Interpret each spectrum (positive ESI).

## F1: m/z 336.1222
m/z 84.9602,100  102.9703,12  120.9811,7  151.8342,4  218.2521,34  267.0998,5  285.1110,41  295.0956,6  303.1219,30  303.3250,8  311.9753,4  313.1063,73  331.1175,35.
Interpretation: Likely calcium adduct ion: CaC14H22N3O4+. Observed at 138 s.

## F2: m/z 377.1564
m/z 216.0879,100[C10H10N5O+ (*Cc1c(C)nc2n(C)c3nc[nH]c3c(=O)n12)]  345.1301,19[C15H17N6O4+ (loss of CH4O)]  377.1569,11[C16H21N6O5+ (precursor)].
Interpretation: Likely COC(=O)NC(CCc1c(C)nc2n(C)c3nc[nH]c3c(=O)n12)C(=O)OC (C16H20N6O5, [M+H]+). Observed at 140 s.
Structure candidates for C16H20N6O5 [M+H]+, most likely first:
  COC(=O)NC(CCc1c(C)nc2n(C)c3nc[nH]c3c(=O)n12)C(=O)OC (74%)
  not listed (26%)

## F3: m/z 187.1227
m/z 55.9350,3  56.9654,13  69.0705,3  70.0656,3  88.0219,7  105.0702,75[C8H9+ (loss of C4H6N2)]  143.0599,6[C9H7N2+ (loss of C3H8)]  152.0650,20  161.0703,18  164.0742,3  165.1392,7  173.0797,4  181.9512,3  187.1230,100[C12H15N2+ (precursor)].
Interpretation: C12H15N2+; most likely C12H14N2 as [M+H]+. No structure assigned. A better scan would help confirm this. Observed at 140 s.

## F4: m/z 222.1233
m/z 73.0475,1  91.0578,2  97.8533,1  110.0726,1  124.0505,1[C5H6N3O+ (loss of C6H10O)]  138.0558,1[C7H8NO2+ (loss of C4H8N2)]  138.0659,6[C6H8N3O+ (loss of C5H8O)]  152.0815,2[C7H10N3O+ (loss of C4H6O)]  179.0689,16[C8H9N3O2+•]  180.0771,12[C8H10N3O2+ (loss of C3H6)]  180.1134,4[C9H14N3O+ (loss of C2H2O)]  194.1292,3[C10H16N3O+ (loss of CO)]  218.2776,8  222.1236,100[C11H16N3O2+ (precursor)].
Interpretation: Ion formula probably C11H16N3O2+. This ion alone may not settle the call. Observed at 141 s.

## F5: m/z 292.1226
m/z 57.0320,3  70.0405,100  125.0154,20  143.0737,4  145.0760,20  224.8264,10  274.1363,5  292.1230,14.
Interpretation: Low-mass fragments fit 145.0760 C9H9N2+, 70.0405 C2H4N3+. Observed at 142 s.

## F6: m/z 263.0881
m/z 84.0449,3  111.0555,14[C5H7N2O+ (loss of C5H12OS2)]  139.0499,7[C6H7N2O2+ (loss of C4H12S2)]  139.0862,8[C7H11N2O+ (loss of C3H8OS2)]  167.0815,100[C8H11N2O2+ (loss of C2H8S2)]  215.0847,34[C9H15N2O2S+ (loss of CH4S)].
Interpretation: Tentatively 3,6-bis(2-methylsulfanylethyl)piperazine-2,5-dione, CSCCC1NC(=O)C(CCSC)NC1=O or a related isomer (C10H18N2O2S2, [M+H]+). Likely class: Carboxylic acids and derivatives. Observed at 144 s.
Structure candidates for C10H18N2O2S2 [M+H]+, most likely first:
  3,6-bis(2-methylsulfanylethyl)piperazine-2,5-dione, CSCCC1NC(=O)C(CCSC)NC1=O (68%)
  not listed (32%)

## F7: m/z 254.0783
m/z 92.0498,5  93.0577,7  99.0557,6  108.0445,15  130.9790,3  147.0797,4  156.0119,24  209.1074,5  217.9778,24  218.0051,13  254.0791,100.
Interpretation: Ion formula C13H13NNaO3+; adduct and structure open. This ion alone may not settle the call. Observed at 147 s.

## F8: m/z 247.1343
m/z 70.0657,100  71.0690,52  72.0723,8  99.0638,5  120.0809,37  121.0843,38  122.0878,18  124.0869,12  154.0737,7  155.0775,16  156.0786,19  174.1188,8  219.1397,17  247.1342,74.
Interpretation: Mass differences fit CO to 219.1397. Low-mass fragments fit 124.0869 C6H10N3+. Observed at 147 s.

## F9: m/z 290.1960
m/z 53.9484,2  57.0705,11[C4H9+]  74.0970,100[C4H12N+]  117.8649,3  121.0649,5[C8H9O+ (loss of C6H19NO4)]  221.8034,6  221.8277,7  246.1953,3.
Interpretation: Ion formula C14H28NO5+; adduct and structure open. A better scan would help confirm this. Observed at 147 s.

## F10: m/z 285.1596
m/z 120.0809,100[C8H10N+ (loss of C9H11NO2)]  121.0649,46[C8H9O+ (loss of C9H12N2O)]  138.0913,15[C8H12NO+ (loss of C9H9NO)]  220.8424,3  223.0860,3  267.1131,8  285.1602,2[C17H21N2O2+ (precursor)].
Interpretation: [M+H]+ of C17H20N2O2; best candidate, uncertain: 2-amino-N-[2-(4-hydroxyphenyl)ethyl]-3-phenylpropanamide, NC(Cc1ccccc1)C(=O)NCCc1ccc(O)cc1. Likely class: Carboxylic acids and derivatives. Observed at 152 s.
Structure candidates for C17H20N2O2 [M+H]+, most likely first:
  2-amino-N-[2-(4-hydroxyphenyl)ethyl]-3-phenylpropanamide, NC(Cc1ccccc1)C(=O)NCCc1ccc(O)cc1 (63%)
  not listed (37%)

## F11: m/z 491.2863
m/z 70.0657,100[C4H8N+]  71.1019,3  72.0812,6[C4H10N+]  136.0756,25[C8H10NO+]  212.8651,4  224.8335,9  229.1544,73[C11H21N2O3+]  235.1449,8[C13H19N2O2+]  409.4702,4.
Interpretation: C25H39N4O6+; most likely C25H38N4O6 as [M+H]+. No structure assigned. Observed at 153 s.
Structure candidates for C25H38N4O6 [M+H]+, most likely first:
  tyrosyl-l-valyl-l-prolyl-l-leucine, CC(C)CC(NC(=O)C1CCCN1C(=O)C(NC(=O)C(N)Cc1ccc(O)cc1)C(C)C)C(=O)O (18%)
  CCC(C)C(NC(=O)C1CCCN1C(=O)C(NC(=O)C(N)Cc1ccc(O)cc1)C(C)C)C(=O)O (in silico) (3%)
  not listed (79%)

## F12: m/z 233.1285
m/z 72.0242,3  84.0449,100[C4H6NO+ (*C1CCC(=O)N1)]  97.0399,6[C4H5N2O+ (loss of C9H12O)]  105.0701,77[C8H9+ (*CCc1ccccc1)]  120.0803,5[C8H10N+ (*NCCc1ccccc1)]  122.0966,59[C8H12N+ (*NCCc1ccccc1)]  146.9123,4  183.1806,4  224.8225,8  233.1279,15[C13H17N2O2+ (precursor)].
Interpretation: Likely 5-oxo-N-(2-phenylethyl)pyrrolidine-2-carboxamide, O=C1CCC(C(=O)NCCc2ccccc2)N1 (C13H16N2O2, [M+H]+). Observed at 153 s.
Structure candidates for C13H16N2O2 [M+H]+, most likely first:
  5-oxo-N-(2-phenylethyl)pyrrolidine-2-carboxamide, O=C1CCC(C(=O)NCCc2ccccc2)N1 (75%)
  not listed (25%)

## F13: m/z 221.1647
m/z 55.0549,7[C4H7+ (loss of C9H14N2O)]  72.0814,100[C4H10N+ valine immonium]  73.0475,18  91.0579,42  105.0700,28[C8H9+ (*CCc1ccccc1)]  122.0965,44[C8H12N+ (*NCCc1ccccc1)]  129.8863,2  174.9848,4.
Interpretation: Likely 2-amino-3-methyl-N-(2-phenylethyl)butanamide, CC(C)C(N)C(=O)NCCc1ccccc1 (C13H20N2O, [M+H]+). Likely class: Carboxylic acids and derivatives. Observed at 153 s.
Structure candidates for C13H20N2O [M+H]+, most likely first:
  2-amino-3-methyl-N-(2-phenylethyl)butanamide, CC(C)C(N)C(=O)NCCc1ccccc1 (72%)
  not listed (28%)

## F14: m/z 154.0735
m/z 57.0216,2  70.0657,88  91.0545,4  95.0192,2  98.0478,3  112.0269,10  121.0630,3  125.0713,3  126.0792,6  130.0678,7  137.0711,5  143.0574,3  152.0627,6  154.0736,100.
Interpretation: Mass differences fit C3H6 to 112.0269. Low-mass fragments fit 137.0711 C7H9N2O+. Observed at 154 s.

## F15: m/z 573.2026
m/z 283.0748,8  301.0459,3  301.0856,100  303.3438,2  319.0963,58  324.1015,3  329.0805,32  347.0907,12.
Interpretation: Formula candidates: C35H29N2O6+ (89% of fragment height). Observed at 156 s.

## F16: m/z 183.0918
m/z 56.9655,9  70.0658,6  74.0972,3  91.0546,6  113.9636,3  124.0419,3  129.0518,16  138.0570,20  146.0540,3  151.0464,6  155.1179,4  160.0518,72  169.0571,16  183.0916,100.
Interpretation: Not annotated. Observed at 157 s.

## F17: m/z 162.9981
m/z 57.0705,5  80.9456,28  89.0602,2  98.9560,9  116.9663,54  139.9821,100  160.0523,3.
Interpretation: Likely inorganic or metal-containing ion. Observed at 160 s.

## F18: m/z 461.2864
m/z 55.9495,6  70.0658,20[C4H8N+]  86.0971,13[C5H12N+]  110.0716,100[C5H8N3+]  178.1340,24[C10H16N3+]  183.1494,10[C10H19N2O+]  223.1550,13[C11H19N4O+]  251.1490,7  287.3529,6  348.2047,10  392.2313,11[C22H28N6O+•].
Interpretation: Ion formula probably C23H37N6O4+. A better scan would help confirm this. Observed at 163 s.

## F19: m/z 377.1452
m/z 70.0657,6[C4H8N+]  183.0918,3  186.1024,16[C11H12N3+ (loss of C6H9NO6)]  214.0975,12[C12H12N3O+ (loss of C5H9NO5)]  229.0973,9[C13H13N2O2+ (loss of C4H8N2O4)]  239.0807,5[C14H11N2O2+ (loss of C3H10N2O4)]  243.0871,3  244.0952,27  245.1017,2  257.1030,100  282.0867,8[C15H12N3O3+ (loss of C2H9NO3)]  300.0968,4  317.1108,3  360.1185,13[C17H18N3O6+ (loss of NH3)].
Interpretation: Likely Riboflavin, Cc1cc2nc3c(=O)[nH]c(=O)nc-3n(CC(O)C(O)C(O)CO)c2cc1C (C17H20N4O6, [M+H]+). Observed at 164 s.
Structure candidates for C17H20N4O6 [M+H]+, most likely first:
  Riboflavin, Cc1cc2nc3c(=O)[nH]c(=O)nc-3n(CC(O)C(O)C(O)CO)c2cc1C (81%)
  not listed (19%)

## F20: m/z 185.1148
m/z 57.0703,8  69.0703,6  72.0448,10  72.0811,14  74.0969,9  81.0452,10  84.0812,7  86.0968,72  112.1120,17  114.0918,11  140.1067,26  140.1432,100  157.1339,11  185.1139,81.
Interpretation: Low-mass fragments fit 140.1067 C8H14NO+, 114.0918 C6H12NO+, 112.1120 C7H14N+, 57.0703 C4H9+. Observed at 164 s.

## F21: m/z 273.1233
m/z 54.8911,5  84.0813,100[C5H10N+ (loss of C10H7NO3)]  162.0544,40[C9H8NO2+ (loss of C6H9NO)]  234.7758,5  251.9268,5  273.1231,55[C15H17N2O3+ (precursor)].
Interpretation: C15H17N2O3+; most likely C15H16N2O3 as [M+H]+. No structure assigned. Observed at 165 s.
Structure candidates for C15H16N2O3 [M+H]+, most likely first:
  1-amino-N-(2-oxochromen-6-yl)cyclopentane-1-carboxamide, NC1(C(=O)Nc2ccc3oc(=O)ccc3c2)CCCC1 (12%)
  not listed (88%)

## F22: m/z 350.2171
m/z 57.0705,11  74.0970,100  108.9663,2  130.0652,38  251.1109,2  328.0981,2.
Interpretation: Low-mass fragments fit 130.0652 C9H8N+, 74.0970 C4H12N+. Often a marker: 130.0652 (indole methylene); isomers are possible. Formula candidates: C16H32NO7+ (68% of fragment height). Observed at 166 s.

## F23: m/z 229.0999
m/z 70.0658,18[C4H8N+ (loss of C6H9NO2S)]  125.0709,12[C6H9N2O+ (loss of C4H8OS)]  153.1029,3  167.1537,2  181.0761,33  181.0970,100[C9H13N2O2+ (loss of CH4S)]  182.0848,3  201.1020,6  211.1217,3  224.8316,6  224.8528,3  229.0989,26[C10H17N2O2S+ (precursor)].
Interpretation: Ion formula probably C10H17N2O2S+. Observed at 167 s.
Structure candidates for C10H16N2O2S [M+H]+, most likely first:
  cyclo(methionylpropyl), CSCCC1NC(=O)C2CCCN2C1=O (30%)
  not listed (70%)

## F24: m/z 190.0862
m/z 64.9430,2  118.0652,15[C8H8N+ (loss of C3H4O2)]  144.0806,100[C10H10N+ (loss of CH2O2)]  167.0549,7  169.0525,3  172.0754,48[C11H10NO+ (loss of H2O)]  190.0867,8[C11H12NO2+ (precursor)].
Interpretation: [M+H]+ of C11H11NO2; best candidate, uncertain: 2-hydroxy-1-(1H-indol-3-yl)propan-1-one, CC(O)C(=O)c1c[nH]c2ccccc12. Observed at 169 s.
Structure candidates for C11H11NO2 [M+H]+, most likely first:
  2-hydroxy-1-(1H-indol-3-yl)propan-1-one, CC(O)C(=O)c1c[nH]c2ccccc12 (51%)
  not listed (49%)

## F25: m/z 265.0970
m/z 185.0707,1[C11H9N2O+ (loss of C5H4O)]  206.0836,19[C14H10N2+•]  207.0914,4[C14H11N2+ (loss of C2H2O2)]  219.0915,3[C15H11N2+ (loss of CH2O2)]  235.0862,2[C15H11N2O+ (loss of CH2O)]  247.0862,14[C16H11N2O+ (loss of H2O)]  248.0937,1  265.0967,100[C16H13N2O2+ (precursor)].
Interpretation: Likely Perlolyrine, OCc1ccc(-c2nccc3c2[nH]c2ccccc23)o1 (C16H12N2O2, [M+H]+). Observed at 171 s.
Structure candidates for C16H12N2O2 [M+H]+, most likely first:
  Perlolyrine, OCc1ccc(-c2nccc3c2[nH]c2ccccc23)o1 (74%)
  not listed (26%)

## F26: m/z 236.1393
m/z 57.0708,5[C4H9+ (loss of C8H9N3O2)]  86.0968,7[C5H12N+ (loss of C7H6N2O2)]  126.1276,7[C8H16N+ (loss of C4H2N2O2)]  172.8083,4  180.0768,100[C8H10N3O2+ (loss of C4H8)]  194.0925,80[C9H12N3O2+ (loss of C3H6)]  218.9225,16  218.9495,18  236.1396,97[C12H18N3O2+ (precursor)].
Interpretation: Ion formula probably C12H18N3O2+. Observed at 173 s.

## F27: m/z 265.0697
m/z 70.0653,11  105.0700,20[C8H9+ (loss of C4HN4NaO2)]  121.0649,89[C8H9O+ (loss of C4HN4NaO)]  145.0761,100[C9H9N2+ (loss of C3HN2NaO2)]  181.8676,9  206.0842,77  207.0920,15  224.8231,13  235.0848,12  247.0861,47  265.0697,20[C12H10N4NaO2+ (precursor)].
Interpretation: Likely lumichrome, Cc1cc2nc3[nH]c(=O)[nH]c(=O)c3nc2cc1C (C12H10N4O2, [M+Na]+). This ion alone may not settle the call. Observed at 176 s.

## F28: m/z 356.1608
m/z 107.0496,21[C7H7O+]  121.0405,7[C6H5N2O+]  199.0866,91[C12H11N2O+ (loss of C7H11NO3)]  204.1138,19[C11H14N3O+ (loss of C8H8O3)]  224.8395,10  232.1074,40[C12H14N3O2+ (loss of C7H8O2)]  241.0966,10[C14H13N2O2+ (loss of C5H9NO2)]  250.1180,13[C12H16N3O3+ (loss of C7H6O)]  282.1605,25[C17H20N3O+ (loss of C2H2O3)]  305.1327,10  310.1546,25[C18H20N3O2+ (loss of CH2O2)]  338.1499,100[C19H20N3O3+ (loss of H2O)]  346.0974,10  356.1595,12[C19H22N3O4+ (precursor)].
Interpretation: C19H22N3O4+; most likely C19H21N3O4 as [M+H]+. No structure assigned. Observed at 176 s.

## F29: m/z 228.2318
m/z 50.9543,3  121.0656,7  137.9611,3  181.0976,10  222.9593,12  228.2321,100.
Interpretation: Ion formula C14H30NO+; adduct and structure open. A better scan would help confirm this. Observed at 177 s.

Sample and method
Source: Escherichia coli
MS platform: Q Exactive HF
Study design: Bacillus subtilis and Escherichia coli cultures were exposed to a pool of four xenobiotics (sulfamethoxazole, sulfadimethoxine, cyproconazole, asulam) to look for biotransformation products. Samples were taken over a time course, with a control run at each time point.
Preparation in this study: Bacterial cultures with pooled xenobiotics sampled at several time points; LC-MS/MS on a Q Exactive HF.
Run details: time: time point 5; treatment: control (no xenobiotics); method: Q Exactive HF
Title: 20220524 ChemProp2 Xenobiotic Metabolism Experiment 2
